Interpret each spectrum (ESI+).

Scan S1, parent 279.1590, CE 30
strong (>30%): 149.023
[M+H]+ of C16H22O4; a weak lead is Dibutyl phthalate, CCCCOC(=O)c1ccccc1C(=O)OCCCC or something close to it. Class: Benzene and substituted derivatives. RT 7.1 min.
Possible structures for C16H22O4 [M+H]+ (probability): Dibutyl phthalate, CCCCOC(=O)c1ccccc1C(=O)OCCCC 0.44; Diisobutyl phthalate, CC(C)COC(=O)c1ccccc1C(=O)OCC(C)C 0.06; Octyl hydrogen phthalate, CCCCCCCCOC(=O)c1ccccc1C(=O)O 0.05; other 0.45
Assigned peaks: m/z 149.023 C8H5O3+

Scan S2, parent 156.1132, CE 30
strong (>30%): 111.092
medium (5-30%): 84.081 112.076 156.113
Likely formula C7H13N3O ([M+H]+, ion C7H14N3O+). Class: Carboxylic acids and derivatives. RT 7.1 min.
Assigned peaks: m/z 84.081 C5H10N+; m/z 111.092 C6H11N2+; m/z 112.076 C6H10NO+; m/z 156.113 precursor

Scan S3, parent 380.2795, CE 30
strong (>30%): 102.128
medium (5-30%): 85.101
Best ion formula, uncertain: C22H38NO4+. RT 7.1 min.
Assigned peaks: m/z 85.101 C6H13+; m/z 102.128 C6H16N+

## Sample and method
Organism or sample type: Homo sapiens
Acquired on: Thermo Q Exactive HF hybrid Orbitrap
This injection: method: reversed phase C18, positive mode; material: iPSC-derived cardiomyocytes; mass range: lowmz; time: 12 days; treatment: fatty acid supplementation; genotype: HADHA mutant
Data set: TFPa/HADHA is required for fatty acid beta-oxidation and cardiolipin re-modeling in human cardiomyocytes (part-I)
